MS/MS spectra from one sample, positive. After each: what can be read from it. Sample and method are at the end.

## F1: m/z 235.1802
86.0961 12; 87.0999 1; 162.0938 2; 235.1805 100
Likely formula C14H22N2O ([M+H]+, ion C14H23N2O+). Confidence 0.78. Eluted at 512 s.
Fragment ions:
- 86.0961 C5H12N+
- 235.1805 precursor

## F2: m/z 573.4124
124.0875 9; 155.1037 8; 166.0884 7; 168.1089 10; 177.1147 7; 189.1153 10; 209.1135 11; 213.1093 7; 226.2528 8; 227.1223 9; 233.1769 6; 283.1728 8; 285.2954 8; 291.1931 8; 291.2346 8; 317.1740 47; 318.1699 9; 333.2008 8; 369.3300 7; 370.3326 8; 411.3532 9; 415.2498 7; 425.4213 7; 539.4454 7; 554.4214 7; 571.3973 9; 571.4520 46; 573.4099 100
The ion is C33H58NaO6+. This scan alone may not settle the call. Eluted at 513 s.

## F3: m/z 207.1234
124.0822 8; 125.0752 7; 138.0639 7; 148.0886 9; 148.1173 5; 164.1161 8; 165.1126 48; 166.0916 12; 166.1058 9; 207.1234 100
The ion is C10H15N4O+. This scan alone may not settle the call. Eluted at 513 s.

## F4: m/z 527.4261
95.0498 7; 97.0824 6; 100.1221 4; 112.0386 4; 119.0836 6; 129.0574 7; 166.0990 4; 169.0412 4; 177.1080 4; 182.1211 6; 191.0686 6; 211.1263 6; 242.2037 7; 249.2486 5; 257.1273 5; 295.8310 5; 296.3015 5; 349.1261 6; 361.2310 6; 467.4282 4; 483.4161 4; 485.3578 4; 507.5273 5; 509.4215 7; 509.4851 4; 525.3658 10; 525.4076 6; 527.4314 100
Tentative composition C29H60NaO6+. This ion alone may not settle the call. Eluted at 514 s.

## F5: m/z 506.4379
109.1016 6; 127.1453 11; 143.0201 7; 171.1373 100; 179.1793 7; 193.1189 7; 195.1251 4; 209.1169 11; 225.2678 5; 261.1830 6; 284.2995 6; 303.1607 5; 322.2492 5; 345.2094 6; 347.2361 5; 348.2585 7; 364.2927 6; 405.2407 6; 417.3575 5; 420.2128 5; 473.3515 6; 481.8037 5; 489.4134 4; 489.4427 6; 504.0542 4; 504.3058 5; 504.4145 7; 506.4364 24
Small ions: 109.1016 C8H13+. Ranked ion formulas (unconfirmed): C28H60NO6+, score 0.16. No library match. Eluted at 514 s.

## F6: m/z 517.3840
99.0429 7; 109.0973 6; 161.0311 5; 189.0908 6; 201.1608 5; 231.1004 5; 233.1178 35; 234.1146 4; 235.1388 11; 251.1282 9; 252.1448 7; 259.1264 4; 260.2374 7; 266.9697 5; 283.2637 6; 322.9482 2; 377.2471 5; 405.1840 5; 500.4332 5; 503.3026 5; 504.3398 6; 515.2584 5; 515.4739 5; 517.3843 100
The ion is C30H54NaO5+. This scan alone may not settle the call. Eluted at 517 s.

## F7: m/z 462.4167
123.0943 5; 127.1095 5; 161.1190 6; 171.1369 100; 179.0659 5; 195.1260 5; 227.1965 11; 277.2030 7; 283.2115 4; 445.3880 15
Losses from the precursor: NH3 to 445.3880. Ranked ion formulas (unconfirmed): C26H56NO5+, score 0.35. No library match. Eluted at 517 s.

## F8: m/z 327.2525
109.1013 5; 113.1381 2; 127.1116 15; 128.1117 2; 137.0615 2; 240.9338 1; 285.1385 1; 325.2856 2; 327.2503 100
Small ions: 109.1013 C8H13+. Ranked ion formulas (unconfirmed): C19H35O4+, score 0.30. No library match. Eluted at 520 s.

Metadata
Sample origin: Homo sapiens
Acquired on: maXis
Study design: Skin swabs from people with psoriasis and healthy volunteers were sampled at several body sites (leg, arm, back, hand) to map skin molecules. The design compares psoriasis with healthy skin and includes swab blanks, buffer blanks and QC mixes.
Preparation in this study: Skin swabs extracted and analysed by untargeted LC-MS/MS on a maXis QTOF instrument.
Material: skin swab
Clinical group: psoriasis
Project: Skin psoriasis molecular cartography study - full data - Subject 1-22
